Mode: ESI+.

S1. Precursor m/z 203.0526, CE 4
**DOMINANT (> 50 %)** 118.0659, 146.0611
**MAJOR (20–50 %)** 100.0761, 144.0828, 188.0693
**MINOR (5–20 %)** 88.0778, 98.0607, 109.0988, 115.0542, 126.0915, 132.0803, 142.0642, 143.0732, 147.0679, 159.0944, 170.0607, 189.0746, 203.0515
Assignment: Ion formula probably C6H12NaO6+. The call may need more than this one scan. Much of the strong signal is not assigned to this ion.

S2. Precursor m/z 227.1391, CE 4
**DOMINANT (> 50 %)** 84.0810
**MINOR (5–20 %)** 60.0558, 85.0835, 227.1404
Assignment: Fragments with one fitting formula: 84.0810 C5H10N+. Candidate ion formulas, none certain: C11H19N2O3+ (49% of fragment height). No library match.

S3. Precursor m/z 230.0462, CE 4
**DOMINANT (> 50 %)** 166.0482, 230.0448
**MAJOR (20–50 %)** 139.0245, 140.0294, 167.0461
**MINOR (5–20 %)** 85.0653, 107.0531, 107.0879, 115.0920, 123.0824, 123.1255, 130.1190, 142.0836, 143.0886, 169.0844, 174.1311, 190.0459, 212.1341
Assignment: Formula: undetermined. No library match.

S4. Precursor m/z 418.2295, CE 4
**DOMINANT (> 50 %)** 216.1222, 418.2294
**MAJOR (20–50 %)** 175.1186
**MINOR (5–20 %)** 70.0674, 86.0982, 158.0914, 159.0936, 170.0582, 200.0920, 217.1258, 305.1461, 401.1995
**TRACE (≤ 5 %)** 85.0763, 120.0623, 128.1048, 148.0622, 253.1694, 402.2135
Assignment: Fragments with one fitting formula: 148.0622 C6H6N5+, 85.0763 C4H9N2+. Formula: undetermined. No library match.

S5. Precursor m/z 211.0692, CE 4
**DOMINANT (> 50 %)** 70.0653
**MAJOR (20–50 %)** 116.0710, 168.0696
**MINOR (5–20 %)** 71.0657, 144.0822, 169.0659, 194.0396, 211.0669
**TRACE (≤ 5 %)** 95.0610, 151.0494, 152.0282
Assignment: Fragments with one fitting formula: 116.0710 C5H10NO2+, 70.0653 C4H8N+. Candidate ion formulas, none certain: C7H12N2NaO4+ (39% of fragment height). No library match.

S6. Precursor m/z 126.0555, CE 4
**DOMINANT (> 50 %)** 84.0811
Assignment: Ion formula probably C6H8NO2+. May be an in-source fragment. Much of the strong signal is not assigned to this ion.

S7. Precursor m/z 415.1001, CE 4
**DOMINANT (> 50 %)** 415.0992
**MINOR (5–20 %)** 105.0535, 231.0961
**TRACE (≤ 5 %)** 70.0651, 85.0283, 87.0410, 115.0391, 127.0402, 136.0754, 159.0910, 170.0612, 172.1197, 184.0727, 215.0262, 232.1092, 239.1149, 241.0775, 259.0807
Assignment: Fragments with one fitting formula: 172.1197 C6H14N5O+, 115.0391 C5H7O3+, 85.0283 C4H5O2+, 70.0651 C4H8N+. Formula: undetermined. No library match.

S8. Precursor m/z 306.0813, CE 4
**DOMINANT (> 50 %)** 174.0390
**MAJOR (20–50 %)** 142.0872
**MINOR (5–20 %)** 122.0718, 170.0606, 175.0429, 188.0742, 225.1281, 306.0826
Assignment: Neutral losses: C5H8O4 to 174.0390. Fragment formulas: 174.0390 C5H5N5NaO+, 142.0872 C7H12NO2+, 122.0718 C6H8N3+. Ion C10H13N5NaO5+, likely [M+Na]+ of C10H13N5O5; structure open.
Candidates for C10H13N5O5 [M+Na]+, with the chance of each: Guanosine, Nc1nc2c(ncn2C2OC(CO)C(O)C2O)c(=O)[nH]1 0.34; Crotonoside, Nc1nc(O)nc2c1ncn2C1OC(CO)C(O)C1O 0.04; Nc1c2ncn(C3OC(CO)C(O)C3O)c2nc[n+]1[O-] 0.03; other 0.59

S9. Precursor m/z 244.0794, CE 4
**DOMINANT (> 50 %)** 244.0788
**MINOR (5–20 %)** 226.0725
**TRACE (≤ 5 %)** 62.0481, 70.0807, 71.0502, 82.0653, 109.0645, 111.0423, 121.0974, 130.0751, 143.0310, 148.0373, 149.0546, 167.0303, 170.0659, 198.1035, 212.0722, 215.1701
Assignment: Assigned ions: 170.0659 C4H12NO6+, 143.0310 C4H8NaO4+, 82.0653 C5H8N+, 71.0502 C4H7O+. Ion C8H15NNaO6+, likely [M+Na]+ of C8H15NO6; structure open.

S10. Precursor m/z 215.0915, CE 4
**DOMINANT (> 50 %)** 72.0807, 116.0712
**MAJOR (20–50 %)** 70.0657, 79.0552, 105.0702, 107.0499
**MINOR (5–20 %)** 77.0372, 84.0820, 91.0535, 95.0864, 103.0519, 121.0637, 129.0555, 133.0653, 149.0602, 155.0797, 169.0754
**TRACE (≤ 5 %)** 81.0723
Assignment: Fragments with one fitting formula: 129.0555 C6H9O3+, 107.0499 C7H7O+, 105.0702 C8H9+, 95.0864 C7H11+, 72.0807 C4H10N+, 70.0657 C4H8N+. Formula: undetermined. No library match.

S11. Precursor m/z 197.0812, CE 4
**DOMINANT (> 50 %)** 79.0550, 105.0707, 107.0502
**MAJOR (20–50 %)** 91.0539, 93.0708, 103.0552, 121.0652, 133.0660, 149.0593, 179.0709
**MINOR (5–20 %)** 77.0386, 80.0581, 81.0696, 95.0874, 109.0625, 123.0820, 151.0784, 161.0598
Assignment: Neutral losses: H2O to 179.0709, 2 H2O to 161.0598, CH2O2 + H2O to 133.0660. Fragments: 149.0593 C9H9O2+, 121.0652 C8H9O+, 107.0502 C7H7O+, 105.0707 C8H9+, 103.0552 C8H7+, 79.0550 C6H7+. Ion C10H13O4+, likely [M+H]+ of C10H12O4; structure open.

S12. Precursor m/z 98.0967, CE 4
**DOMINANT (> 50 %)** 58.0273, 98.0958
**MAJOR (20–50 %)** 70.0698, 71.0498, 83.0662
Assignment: Ion formula probably C6H12N+. Much of the strong signal is not assigned to this ion.

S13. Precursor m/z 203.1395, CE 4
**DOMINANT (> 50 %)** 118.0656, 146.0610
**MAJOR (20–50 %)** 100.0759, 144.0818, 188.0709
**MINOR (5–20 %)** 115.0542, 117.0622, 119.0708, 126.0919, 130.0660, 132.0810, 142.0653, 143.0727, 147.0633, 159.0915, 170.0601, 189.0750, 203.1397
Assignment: Fragment formulas: 132.0810 C9H10N+, 118.0656 C8H8N+, 100.0759 C5H10NO+. The ion is C9H19N2O3+. Much of the strong signal is not assigned to this ion.

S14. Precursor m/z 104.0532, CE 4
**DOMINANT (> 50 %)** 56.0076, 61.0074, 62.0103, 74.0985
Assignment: The ion is C4H10NS+. May be an in-source fragment.

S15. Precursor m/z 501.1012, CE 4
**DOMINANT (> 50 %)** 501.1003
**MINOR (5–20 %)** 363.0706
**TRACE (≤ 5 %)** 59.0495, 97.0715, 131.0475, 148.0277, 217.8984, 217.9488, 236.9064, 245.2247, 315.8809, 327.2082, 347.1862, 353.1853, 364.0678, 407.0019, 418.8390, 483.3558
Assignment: Fragments with one fitting formula: 59.0495 C3H7O+. Formula: undetermined. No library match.

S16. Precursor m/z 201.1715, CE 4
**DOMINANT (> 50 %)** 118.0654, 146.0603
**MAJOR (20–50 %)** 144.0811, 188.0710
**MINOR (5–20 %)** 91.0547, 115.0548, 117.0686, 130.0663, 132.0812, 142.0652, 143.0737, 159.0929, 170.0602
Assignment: Formula: undetermined. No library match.

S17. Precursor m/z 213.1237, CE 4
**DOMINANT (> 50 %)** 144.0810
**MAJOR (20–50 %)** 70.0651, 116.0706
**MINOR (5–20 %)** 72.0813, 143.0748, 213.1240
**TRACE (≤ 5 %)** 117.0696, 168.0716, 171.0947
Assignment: Peaks explained: 116.0706 C5H10NO2+, 70.0651 C4H8N+. Ion formula probably C10H17N2O3+.

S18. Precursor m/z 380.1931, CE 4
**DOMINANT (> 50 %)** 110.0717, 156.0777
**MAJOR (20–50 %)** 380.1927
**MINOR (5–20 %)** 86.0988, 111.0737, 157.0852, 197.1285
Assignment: Ion formula probably C17H26N5O5+.

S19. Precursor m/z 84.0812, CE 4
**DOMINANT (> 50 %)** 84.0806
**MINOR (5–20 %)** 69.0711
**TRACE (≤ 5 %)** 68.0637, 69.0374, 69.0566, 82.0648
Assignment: Ion formula probably C5H10N+.

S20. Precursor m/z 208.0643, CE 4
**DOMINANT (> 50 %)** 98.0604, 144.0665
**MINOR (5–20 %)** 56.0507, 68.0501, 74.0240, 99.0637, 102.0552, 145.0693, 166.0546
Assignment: [M+H]+ of C7H13NO4S; best candidate, uncertain: N-Acetylmethionine sulfoxide, CC(=O)NC(CCS(C)=O)C(=O)O. Class: Carboxylic acids and derivatives.
Candidates for C7H13NO4S [M+H]+, with the chance of each: N-Acetylmethionine sulfoxide, CC(=O)NC(CCS(C)=O)C(=O)O 0.56; other 0.44

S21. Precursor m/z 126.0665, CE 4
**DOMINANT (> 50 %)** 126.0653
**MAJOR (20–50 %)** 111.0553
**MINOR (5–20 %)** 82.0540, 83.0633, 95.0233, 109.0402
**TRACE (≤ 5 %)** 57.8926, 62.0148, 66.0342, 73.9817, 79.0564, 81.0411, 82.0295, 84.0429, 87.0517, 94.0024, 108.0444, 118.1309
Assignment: Neutral losses: NH3 to 109.0402, CH5N to 95.0233. Main product ions: 109.0402 C5H5N2O+, 95.0233 C4H3N2O+. Ion C5H8N3O+, likely [M+H]+ of C5H7N3O; structure open.

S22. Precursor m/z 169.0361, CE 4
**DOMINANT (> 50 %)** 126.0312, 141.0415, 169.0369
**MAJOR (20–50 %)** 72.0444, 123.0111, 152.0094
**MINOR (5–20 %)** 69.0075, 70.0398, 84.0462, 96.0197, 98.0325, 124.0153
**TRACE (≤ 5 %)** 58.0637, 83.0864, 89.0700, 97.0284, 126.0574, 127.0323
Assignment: Neutral losses: NH3 to 152.0094, CO to 141.0415, HNCO to 126.0312. Ion formula probably C5H5N4O3+. The call may need more than this one scan.

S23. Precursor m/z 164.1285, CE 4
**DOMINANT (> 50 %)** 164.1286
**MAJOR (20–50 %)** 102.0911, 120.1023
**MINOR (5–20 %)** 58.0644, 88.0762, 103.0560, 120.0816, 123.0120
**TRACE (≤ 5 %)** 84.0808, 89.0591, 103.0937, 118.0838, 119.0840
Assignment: Ion formula probably C7H18NO3+. The call may need more than this one scan.
Candidates for C7H18NO3 [M]+, with the chance of each: tris(2-hydroxyethyl)-methylazanium, C[N+](CCO)(CCO)CCO 0.53; other 0.47

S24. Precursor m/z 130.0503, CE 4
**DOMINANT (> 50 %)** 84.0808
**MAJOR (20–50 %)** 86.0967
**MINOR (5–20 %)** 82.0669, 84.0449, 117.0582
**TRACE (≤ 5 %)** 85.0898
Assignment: Neutral losses: CH2O2 to 84.0449. The ion is C5H8NO3+. Much of the strong signal is not assigned to this ion.

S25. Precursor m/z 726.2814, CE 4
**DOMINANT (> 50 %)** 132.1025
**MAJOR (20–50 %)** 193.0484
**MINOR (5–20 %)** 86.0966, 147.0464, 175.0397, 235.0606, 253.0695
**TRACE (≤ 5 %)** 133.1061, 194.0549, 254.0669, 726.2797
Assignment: Fragments with one fitting formula: 132.1025 C6H14NO2+, 86.0966 C5H12N+. Formula: undetermined. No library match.
